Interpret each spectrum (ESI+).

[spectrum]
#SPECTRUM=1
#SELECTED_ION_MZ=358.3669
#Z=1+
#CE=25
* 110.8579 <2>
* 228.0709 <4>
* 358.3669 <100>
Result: Tentative composition C22H48NO2+. A better scan would help confirm this. Observed at 0.8 min.

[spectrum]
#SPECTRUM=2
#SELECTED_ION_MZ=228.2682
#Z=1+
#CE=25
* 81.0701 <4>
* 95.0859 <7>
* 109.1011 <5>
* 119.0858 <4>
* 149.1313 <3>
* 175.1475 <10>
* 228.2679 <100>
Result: Ion formula C15H34N+; adduct and structure open. A better scan would help confirm this. The spectrum may be mixed. Observed at 0.8 min.

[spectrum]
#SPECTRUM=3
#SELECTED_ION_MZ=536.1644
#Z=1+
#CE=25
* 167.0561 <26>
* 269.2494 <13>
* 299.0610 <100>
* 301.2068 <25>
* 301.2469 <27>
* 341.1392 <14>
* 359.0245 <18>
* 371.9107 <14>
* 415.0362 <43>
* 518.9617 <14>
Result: Likely siloxane background ion. (p = 0.95). Observed at 0.8 min.

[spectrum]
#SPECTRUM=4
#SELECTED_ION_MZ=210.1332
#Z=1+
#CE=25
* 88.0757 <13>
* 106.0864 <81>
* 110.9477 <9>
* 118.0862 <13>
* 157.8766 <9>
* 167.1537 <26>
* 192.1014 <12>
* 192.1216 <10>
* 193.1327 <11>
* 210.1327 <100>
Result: Tentatively bis-tris, OCCN(CCO)C(CO)(CO)CO or a related isomer (C8H19NO5, [M+H]+). Likely class: Organonitrogen compounds. (p = 0.62) The spectrum may be mixed. Observed at 0.8 min.
Ranked candidates for C8H19NO5 [M+H]+: bis-tris, OCCN(CCO)C(CO)(CO)CO, p=39%; none of these, p=61%
Fragment ions: m/z 210.1327 C8H20NO5+ precursor; m/z 118.0862 C5H12NO2+ (C3H8O3 lost); m/z 106.0864 C4H12NO2+ (C4H8O3 lost); m/z 88.0757 C4H10NO+ (C4H10O4 lost)

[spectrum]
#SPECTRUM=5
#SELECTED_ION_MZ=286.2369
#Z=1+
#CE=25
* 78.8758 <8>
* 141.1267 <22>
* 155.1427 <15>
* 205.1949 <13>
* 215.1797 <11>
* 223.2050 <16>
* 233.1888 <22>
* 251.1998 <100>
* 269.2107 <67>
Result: Likely formula C16H28O3 ([M+NH4]+, ion C16H32NO3+). Observed at 0.8 min.

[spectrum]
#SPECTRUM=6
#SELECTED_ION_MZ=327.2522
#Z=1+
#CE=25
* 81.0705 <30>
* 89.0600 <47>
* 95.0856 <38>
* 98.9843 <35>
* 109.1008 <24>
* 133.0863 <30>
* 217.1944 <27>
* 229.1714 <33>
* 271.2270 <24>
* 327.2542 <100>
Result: Tentative composition C19H35O4+. (p = 0.81). Observed at 0.8 min.
Fragment ions: m/z 327.2542 C19H35O4+ precursor; m/z 271.2270 C16H31O3+ (C3H4O lost); m/z 109.1008 C8H13+; m/z 95.0856 C7H11+; m/z 81.0705 C6H9+

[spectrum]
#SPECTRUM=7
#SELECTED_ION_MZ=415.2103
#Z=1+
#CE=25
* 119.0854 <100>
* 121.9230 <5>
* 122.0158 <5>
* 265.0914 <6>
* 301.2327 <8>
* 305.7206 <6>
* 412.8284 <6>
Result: Tentative composition C24H31O6+. (p = 0.51). Observed at 0.9 min.
Ranked candidates for C24H30O6 [M+H]+: Dimethyldibenzylidene sorbitol, Cc1ccc(C2OC3COC(c4ccc(C)c(C)c4)OC3C(C(O)CO)O2)cc1C, p=22%; CCc1ccc(C2OC3COC(c4ccc(CC)cc4)OC3C(C(O)CO)O2)cc1, p=4%; none of these, p=74%
Fragment ions: m/z 119.0854 C9H11+

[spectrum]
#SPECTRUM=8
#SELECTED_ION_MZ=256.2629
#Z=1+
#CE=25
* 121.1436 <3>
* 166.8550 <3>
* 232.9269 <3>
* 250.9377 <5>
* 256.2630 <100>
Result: Tentative composition C16H34NO+. Observed at 0.9 min.

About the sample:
Source: Mus musculus
Acquired on: Thermo Q Exactive Plus Orbitrap
Study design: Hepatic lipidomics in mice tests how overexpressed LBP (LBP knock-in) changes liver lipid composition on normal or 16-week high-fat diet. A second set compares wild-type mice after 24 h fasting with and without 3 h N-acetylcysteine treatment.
Material: liver
Genotype: wild type
Treatment: 24 h fasting then N-acetylcysteine
Method: positive mode, reversed phase C18
Time: 3 h NAC
Data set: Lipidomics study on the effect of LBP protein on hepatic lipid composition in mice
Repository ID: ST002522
